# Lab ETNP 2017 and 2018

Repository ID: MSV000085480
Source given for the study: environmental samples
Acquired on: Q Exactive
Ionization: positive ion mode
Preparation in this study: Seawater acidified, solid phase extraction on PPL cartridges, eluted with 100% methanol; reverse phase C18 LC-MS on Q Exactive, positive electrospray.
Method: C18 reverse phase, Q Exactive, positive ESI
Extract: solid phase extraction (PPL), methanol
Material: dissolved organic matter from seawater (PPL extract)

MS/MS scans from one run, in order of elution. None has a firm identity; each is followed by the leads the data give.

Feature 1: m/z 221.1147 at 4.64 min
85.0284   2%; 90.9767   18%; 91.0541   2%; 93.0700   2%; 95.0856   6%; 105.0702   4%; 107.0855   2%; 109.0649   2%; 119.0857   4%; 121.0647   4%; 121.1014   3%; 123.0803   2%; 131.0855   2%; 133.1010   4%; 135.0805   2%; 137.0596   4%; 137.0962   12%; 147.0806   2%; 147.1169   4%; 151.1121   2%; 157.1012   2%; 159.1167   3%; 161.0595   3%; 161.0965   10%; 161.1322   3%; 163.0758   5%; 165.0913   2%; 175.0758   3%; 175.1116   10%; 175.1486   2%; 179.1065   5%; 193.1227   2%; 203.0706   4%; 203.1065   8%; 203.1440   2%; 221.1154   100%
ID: Ion C11H18NaO3+, likely [M+Na]+ of C11H18O3; structure open. This ion alone may not settle the call.
Peaks: m/z 85.0284 C4H5O2+; m/z 91.0541 C7H7+; m/z 93.0700 C7H9+; m/z 95.0856 C7H11+; m/z 105.0702 C8H9+; m/z 107.0855 C8H11+; m/z 109.0649 C7H9O+; m/z 119.0857 C9H11+; m/z 121.0647 C8H9O+; m/z 123.0803 C8H11O+; m/z 131.0855 C10H11+; m/z 133.1010 C10H13+; m/z 135.0805 C9H11O+; m/z 137.0596 C8H9O2+; m/z 137.0962 C9H13O+; m/z 147.0806 C10H11O+; m/z 147.1169 C11H15+; m/z 151.1121 C10H15O+; m/z 161.0965 C11H13O+; m/z 165.0913 C10H13O2+; m/z 179.1065 C11H15O2+; m/z 221.1154 precursor

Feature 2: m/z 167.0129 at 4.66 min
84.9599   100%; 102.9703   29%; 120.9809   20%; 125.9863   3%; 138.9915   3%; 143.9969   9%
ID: Reads as inorganic or metal-containing ion.

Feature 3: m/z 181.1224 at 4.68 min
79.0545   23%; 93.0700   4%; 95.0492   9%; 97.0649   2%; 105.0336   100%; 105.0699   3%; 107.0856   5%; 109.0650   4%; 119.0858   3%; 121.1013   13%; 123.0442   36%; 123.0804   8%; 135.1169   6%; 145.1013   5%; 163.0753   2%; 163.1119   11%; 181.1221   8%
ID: Ion C11H17O2+, likely [M+H]+ of C11H16O2; structure open. Much of the strong signal is not assigned to this ion.

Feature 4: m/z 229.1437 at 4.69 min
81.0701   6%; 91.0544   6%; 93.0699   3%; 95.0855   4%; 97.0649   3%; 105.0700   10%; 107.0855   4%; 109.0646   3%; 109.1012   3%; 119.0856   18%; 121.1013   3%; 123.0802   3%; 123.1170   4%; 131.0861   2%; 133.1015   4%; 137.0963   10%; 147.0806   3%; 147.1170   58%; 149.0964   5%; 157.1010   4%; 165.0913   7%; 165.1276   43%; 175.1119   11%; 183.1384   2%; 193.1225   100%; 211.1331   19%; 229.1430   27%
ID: Tentatively the lipid FA 12:2;O2 (C12H20O4, [M+H]+).
Peaks: m/z 81.0701 C6H9+; m/z 91.0544 C7H7+; m/z 95.0855 C7H11+; m/z 105.0700 C8H9+; m/z 119.0856 C9H11+; m/z 123.1170 C9H15+; m/z 133.1015 C10H13+; m/z 137.0963 C9H13O+; m/z 147.1170 C11H15+; m/z 149.0964 C10H13O+; m/z 165.0913 C10H13O2+; m/z 165.1276 C11H17O+; m/z 175.1119 C12H15O+; m/z 193.1225 C12H17O2+; m/z 211.1331 C12H19O3+; m/z 229.1430 precursor

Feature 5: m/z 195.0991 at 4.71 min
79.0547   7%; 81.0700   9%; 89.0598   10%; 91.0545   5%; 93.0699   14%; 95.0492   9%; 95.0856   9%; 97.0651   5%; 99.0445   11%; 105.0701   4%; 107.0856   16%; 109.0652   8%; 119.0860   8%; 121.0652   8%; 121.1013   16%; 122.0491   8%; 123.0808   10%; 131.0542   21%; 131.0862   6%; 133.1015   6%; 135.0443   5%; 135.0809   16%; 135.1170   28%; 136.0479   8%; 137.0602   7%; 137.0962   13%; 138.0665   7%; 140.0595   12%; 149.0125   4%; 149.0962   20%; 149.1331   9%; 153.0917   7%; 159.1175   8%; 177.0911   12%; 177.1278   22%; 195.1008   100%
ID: Ion C9H16NaO3+, likely [M+Na]+ of C9H16O3; structure open. This ion alone may not settle the call.
Peaks: m/z 79.0547 C6H7+; m/z 81.0700 C6H9+; m/z 89.0598 C4H9O2+; m/z 91.0545 C7H7+; m/z 93.0699 C7H9+; m/z 95.0492 C6H7O+; m/z 95.0856 C7H11+; m/z 97.0651 C6H9O+; m/z 99.0445 C5H7O2+; m/z 105.0701 C8H9+; m/z 107.0856 C8H11+; m/z 109.0652 C7H9O+; m/z 119.0860 C9H11+; m/z 121.0652 C8H9O+; m/z 123.0808 C8H11O+; m/z 135.0809 C9H11O+; m/z 137.0962 C9H13O+; m/z 153.0917 C9H13O2+; m/z 195.1008 precursor

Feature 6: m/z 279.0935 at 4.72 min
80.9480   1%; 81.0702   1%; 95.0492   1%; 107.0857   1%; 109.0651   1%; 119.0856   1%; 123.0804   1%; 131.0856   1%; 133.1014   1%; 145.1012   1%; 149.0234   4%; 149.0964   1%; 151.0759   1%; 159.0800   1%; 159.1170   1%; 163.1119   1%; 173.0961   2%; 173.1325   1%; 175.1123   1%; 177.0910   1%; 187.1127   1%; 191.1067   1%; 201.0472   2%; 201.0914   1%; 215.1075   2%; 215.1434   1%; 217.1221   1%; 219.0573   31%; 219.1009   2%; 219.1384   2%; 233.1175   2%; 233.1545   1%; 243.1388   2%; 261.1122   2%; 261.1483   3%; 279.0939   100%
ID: Ion formula probably C18H16OP+. A better scan would help confirm this.

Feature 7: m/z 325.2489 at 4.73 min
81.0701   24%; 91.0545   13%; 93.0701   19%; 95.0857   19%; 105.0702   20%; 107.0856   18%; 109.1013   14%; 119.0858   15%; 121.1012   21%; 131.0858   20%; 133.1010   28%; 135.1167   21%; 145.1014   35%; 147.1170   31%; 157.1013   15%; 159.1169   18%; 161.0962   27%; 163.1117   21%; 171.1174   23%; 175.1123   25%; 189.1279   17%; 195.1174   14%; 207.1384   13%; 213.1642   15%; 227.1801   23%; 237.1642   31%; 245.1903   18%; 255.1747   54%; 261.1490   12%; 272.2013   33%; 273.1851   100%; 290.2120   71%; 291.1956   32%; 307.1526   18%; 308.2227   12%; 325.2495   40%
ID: Ion formula probably C18H33N2O3+. This spectrum alone may not be enough to confirm it.
Peaks: m/z 81.0701 C6H9+; m/z 91.0545 C7H7+; m/z 93.0701 C7H9+; m/z 95.0857 C7H11+; m/z 105.0702 C8H9+; m/z 107.0856 C8H11+; m/z 109.1013 C8H13+; m/z 119.0858 C9H11+; m/z 131.0858 C10H11+; m/z 133.1010 C10H13+; m/z 135.1167 C10H15+; m/z 145.1014 C11H13+; m/z 147.1170 C11H15+; m/z 157.1013 C12H13+; m/z 159.1169 C12H15+; m/z 161.0962 C11H13O+; m/z 163.1117 C11H15O+; m/z 171.1174 C13H15+; m/z 175.1123 C12H15O+; m/z 207.1384 C13H19O2+; m/z 213.1642 C16H21+; m/z 227.1801 C17H23+; m/z 245.1903 C17H25O+; m/z 272.2013 C18H26NO+; m/z 290.2120 C18H28NO2+; m/z 308.2227 C18H30NO3+; m/z 325.2495 precursor

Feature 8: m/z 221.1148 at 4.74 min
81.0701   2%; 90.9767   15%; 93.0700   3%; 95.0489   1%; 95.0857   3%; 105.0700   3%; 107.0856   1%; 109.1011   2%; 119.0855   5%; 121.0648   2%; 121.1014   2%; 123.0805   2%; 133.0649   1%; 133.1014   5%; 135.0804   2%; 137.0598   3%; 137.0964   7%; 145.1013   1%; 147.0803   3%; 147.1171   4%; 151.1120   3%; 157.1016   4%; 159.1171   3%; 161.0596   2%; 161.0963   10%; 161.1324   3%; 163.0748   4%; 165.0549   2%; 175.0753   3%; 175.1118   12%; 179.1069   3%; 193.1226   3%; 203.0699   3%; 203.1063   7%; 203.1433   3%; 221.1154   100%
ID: Ion C11H18NaO3+, likely [M+Na]+ of C11H18O3; structure open. This ion alone may not settle the call.
Peaks: m/z 81.0701 C6H9+; m/z 93.0700 C7H9+; m/z 95.0489 C6H7O+; m/z 95.0857 C7H11+; m/z 105.0700 C8H9+; m/z 107.0856 C8H11+; m/z 109.1011 C8H13+; m/z 119.0855 C9H11+; m/z 121.0648 C8H9O+; m/z 123.0805 C8H11O+; m/z 133.0649 C9H9O+; m/z 133.1014 C10H13+; m/z 135.0804 C9H11O+; m/z 137.0598 C8H9O2+; m/z 137.0964 C9H13O+; m/z 145.1013 C11H13+; m/z 147.0803 C10H11O+; m/z 147.1171 C11H15+; m/z 151.1120 C10H15O+; m/z 161.0963 C11H13O+; m/z 179.1069 C11H15O2+; m/z 221.1154 precursor

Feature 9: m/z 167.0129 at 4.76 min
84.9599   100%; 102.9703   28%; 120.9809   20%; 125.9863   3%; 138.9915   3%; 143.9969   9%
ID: Reads as inorganic or metal-containing ion.

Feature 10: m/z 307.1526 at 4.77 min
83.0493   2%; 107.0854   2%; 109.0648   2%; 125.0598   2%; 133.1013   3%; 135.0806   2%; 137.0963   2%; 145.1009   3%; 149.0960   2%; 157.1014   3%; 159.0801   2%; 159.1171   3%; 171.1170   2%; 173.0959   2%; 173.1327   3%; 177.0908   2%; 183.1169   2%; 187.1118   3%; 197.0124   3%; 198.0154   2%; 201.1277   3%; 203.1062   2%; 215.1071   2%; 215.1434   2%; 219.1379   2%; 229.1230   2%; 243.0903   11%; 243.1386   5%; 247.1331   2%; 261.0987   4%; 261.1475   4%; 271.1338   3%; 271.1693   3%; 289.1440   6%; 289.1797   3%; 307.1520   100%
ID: Precursor loses CH2O2 to 261.1475. Small ions: 173.1327 C13H17+, 173.0959 C12H13O+, 171.1170 C13H15+, 159.1171 C12H15+, 157.1014 C12H13+, 149.0960 C10H13O+, 145.1009 C11H13+, 137.0963 C9H13O+, 135.0806 C9H11O+, 133.1013 C10H13+, 125.0598 C7H9O2+, 109.0648 C7H9O+, 107.0854 C8H11+, 83.0493 C5H7O+. Formula: undetermined. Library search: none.

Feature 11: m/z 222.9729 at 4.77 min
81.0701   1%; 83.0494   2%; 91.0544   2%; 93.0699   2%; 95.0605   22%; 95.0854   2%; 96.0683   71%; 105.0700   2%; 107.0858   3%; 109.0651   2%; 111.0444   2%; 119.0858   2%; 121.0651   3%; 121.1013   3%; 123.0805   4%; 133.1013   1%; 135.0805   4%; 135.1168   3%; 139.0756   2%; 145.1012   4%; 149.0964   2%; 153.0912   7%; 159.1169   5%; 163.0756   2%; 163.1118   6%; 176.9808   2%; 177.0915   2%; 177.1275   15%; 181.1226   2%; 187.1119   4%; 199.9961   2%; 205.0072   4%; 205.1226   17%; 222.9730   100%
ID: Formula: undetermined. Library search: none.

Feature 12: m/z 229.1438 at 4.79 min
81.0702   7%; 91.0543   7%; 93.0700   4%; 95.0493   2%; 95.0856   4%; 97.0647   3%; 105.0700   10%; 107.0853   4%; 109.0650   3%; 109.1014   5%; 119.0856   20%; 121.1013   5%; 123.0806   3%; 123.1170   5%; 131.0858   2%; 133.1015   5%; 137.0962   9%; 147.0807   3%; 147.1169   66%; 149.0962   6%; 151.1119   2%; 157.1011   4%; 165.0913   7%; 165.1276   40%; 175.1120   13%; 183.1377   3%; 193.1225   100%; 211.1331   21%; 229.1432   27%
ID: Tentatively the lipid FA 12:2;O2 (C12H20O4, [M+H]+).
Peaks: m/z 81.0702 C6H9+; m/z 91.0543 C7H7+; m/z 93.0700 C7H9+; m/z 95.0856 C7H11+; m/z 105.0700 C8H9+; m/z 107.0853 C8H11+; m/z 109.1014 C8H13+; m/z 119.0856 C9H11+; m/z 123.1170 C9H15+; m/z 133.1015 C10H13+; m/z 137.0962 C9H13O+; m/z 147.1169 C11H15+; m/z 149.0962 C10H13O+; m/z 165.0913 C10H13O2+; m/z 165.1276 C11H17O+; m/z 175.1120 C12H15O+; m/z 193.1225 C12H17O2+; m/z 211.1331 C12H19O3+; m/z 229.1432 precursor

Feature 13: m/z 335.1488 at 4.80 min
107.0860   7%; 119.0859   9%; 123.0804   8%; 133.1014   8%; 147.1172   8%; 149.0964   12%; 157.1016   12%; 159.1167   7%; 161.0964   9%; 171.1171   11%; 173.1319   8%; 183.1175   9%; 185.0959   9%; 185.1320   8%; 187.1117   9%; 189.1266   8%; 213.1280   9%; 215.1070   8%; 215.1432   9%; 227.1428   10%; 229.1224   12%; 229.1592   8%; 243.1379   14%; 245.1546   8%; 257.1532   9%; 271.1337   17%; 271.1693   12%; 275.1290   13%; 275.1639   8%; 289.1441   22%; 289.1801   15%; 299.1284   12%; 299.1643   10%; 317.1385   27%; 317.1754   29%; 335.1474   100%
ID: Ion C18H23O6+, likely [M+H]+ of C18H22O6; structure open.
Peaks: m/z 107.0860 C8H11+; m/z 119.0859 C9H11+; m/z 123.0804 C8H11O+; m/z 133.1014 C10H13+; m/z 147.1172 C11H15+; m/z 149.0964 C10H13O+; m/z 157.1016 C12H13+; m/z 159.1167 C12H15+; m/z 161.0964 C11H13O+; m/z 171.1171 C13H15+; m/z 173.1319 C13H17+; m/z 183.1175 C14H15+; m/z 185.0959 C13H13O+; m/z 185.1320 C14H17+; m/z 187.1117 C13H15O+; m/z 189.1266 C13H17O+; m/z 213.1280 C15H17O+; m/z 215.1070 C14H15O2+; m/z 215.1432 C15H19O+; m/z 227.1428 C16H19O+; m/z 229.1224 C15H17O2+; m/z 229.1592 C16H21O+; m/z 243.1379 C16H19O2+; m/z 245.1546 C16H21O2+; m/z 257.1532 C17H21O2+; m/z 271.1337 C17H19O3+; m/z 275.1290 C16H19O4+; m/z 289.1441 C17H21O4+; m/z 299.1284 C18H19O4+; m/z 317.1385 C18H21O5+; m/z 335.1474 precursor

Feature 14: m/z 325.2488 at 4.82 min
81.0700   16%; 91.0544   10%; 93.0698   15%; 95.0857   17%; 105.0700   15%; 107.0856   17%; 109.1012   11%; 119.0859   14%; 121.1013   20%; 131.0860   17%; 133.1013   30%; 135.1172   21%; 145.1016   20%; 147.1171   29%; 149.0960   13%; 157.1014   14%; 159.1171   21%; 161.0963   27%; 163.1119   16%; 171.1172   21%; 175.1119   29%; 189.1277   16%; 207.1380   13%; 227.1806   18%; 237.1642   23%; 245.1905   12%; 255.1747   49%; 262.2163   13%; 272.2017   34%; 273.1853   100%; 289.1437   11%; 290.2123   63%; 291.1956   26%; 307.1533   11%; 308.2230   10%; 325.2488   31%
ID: Ion formula probably C18H33N2O3+. This ion alone may not settle the call.
Peaks: m/z 81.0700 C6H9+; m/z 91.0544 C7H7+; m/z 93.0698 C7H9+; m/z 95.0857 C7H11+; m/z 105.0700 C8H9+; m/z 107.0856 C8H11+; m/z 109.1012 C8H13+; m/z 119.0859 C9H11+; m/z 131.0860 C10H11+; m/z 133.1013 C10H13+; m/z 135.1172 C10H15+; m/z 145.1016 C11H13+; m/z 147.1171 C11H15+; m/z 149.0960 C10H13O+; m/z 157.1014 C12H13+; m/z 159.1171 C12H15+; m/z 161.0963 C11H13O+; m/z 163.1119 C11H15O+; m/z 171.1172 C13H15+; m/z 175.1119 C12H15O+; m/z 207.1380 C13H19O2+; m/z 227.1806 C17H23+; m/z 245.1905 C17H25O+; m/z 262.2163 C17H28NO+; m/z 272.2017 C18H26NO+; m/z 290.2123 C18H28NO2+; m/z 308.2230 C18H30NO3+; m/z 325.2488 precursor

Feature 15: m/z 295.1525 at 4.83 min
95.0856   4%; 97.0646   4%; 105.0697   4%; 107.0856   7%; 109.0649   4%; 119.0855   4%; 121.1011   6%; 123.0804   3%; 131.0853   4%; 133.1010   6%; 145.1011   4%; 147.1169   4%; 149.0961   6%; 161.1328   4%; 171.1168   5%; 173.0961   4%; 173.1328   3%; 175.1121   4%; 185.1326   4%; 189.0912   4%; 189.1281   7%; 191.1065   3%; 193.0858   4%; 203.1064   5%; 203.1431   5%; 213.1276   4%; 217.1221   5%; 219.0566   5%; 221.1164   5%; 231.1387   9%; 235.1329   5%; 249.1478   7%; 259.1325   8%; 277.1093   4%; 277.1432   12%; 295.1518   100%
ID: Ion formula probably C14H24NaO5+. This ion alone may not settle the call.
Peaks: m/z 95.0856 C7H11+; m/z 97.0646 C6H9O+; m/z 105.0697 C8H9+; m/z 107.0856 C8H11+; m/z 109.0649 C7H9O+; m/z 119.0855 C9H11+; m/z 123.0804 C8H11O+; m/z 131.0853 C10H11+; m/z 133.1010 C10H13+; m/z 145.1011 C11H13+; m/z 147.1169 C11H15+; m/z 149.0961 C10H13O+; m/z 161.1328 C12H17+; m/z 171.1168 C13H15+; m/z 173.0961 C12H13O+; m/z 173.1328 C13H17+; m/z 175.1121 C12H15O+; m/z 189.0912 C12H13O2+; m/z 189.1281 C13H17O+; m/z 191.1065 C12H15O2+; m/z 193.0858 C11H13O3+; m/z 203.1064 C13H15O2+; m/z 203.1431 C14H19O+; m/z 217.1221 C14H17O2+; m/z 235.1329 C14H19O3+; m/z 295.1518 precursor

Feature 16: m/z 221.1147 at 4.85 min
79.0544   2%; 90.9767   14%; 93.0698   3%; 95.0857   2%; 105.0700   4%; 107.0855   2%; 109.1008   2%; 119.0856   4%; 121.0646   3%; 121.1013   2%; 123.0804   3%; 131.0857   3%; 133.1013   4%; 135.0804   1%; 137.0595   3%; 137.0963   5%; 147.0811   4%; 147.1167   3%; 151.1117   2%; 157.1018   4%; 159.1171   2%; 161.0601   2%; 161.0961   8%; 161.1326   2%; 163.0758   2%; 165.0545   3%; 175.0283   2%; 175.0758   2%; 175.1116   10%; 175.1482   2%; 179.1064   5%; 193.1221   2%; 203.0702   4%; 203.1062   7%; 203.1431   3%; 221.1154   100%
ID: Ion C11H18NaO3+, likely [M+Na]+ of C11H18O3; structure open. This ion alone may not settle the call.
Peaks: m/z 79.0544 C6H7+; m/z 93.0698 C7H9+; m/z 95.0857 C7H11+; m/z 105.0700 C8H9+; m/z 107.0855 C8H11+; m/z 109.1008 C8H13+; m/z 119.0856 C9H11+; m/z 121.0646 C8H9O+; m/z 123.0804 C8H11O+; m/z 131.0857 C10H11+; m/z 133.1013 C10H13+; m/z 135.0804 C9H11O+; m/z 137.0595 C8H9O2+; m/z 137.0963 C9H13O+; m/z 147.0811 C10H11O+; m/z 147.1167 C11H15+; m/z 151.1117 C10H15O+; m/z 161.0961 C11H13O+; m/z 179.1064 C11H15O2+; m/z 221.1154 precursor
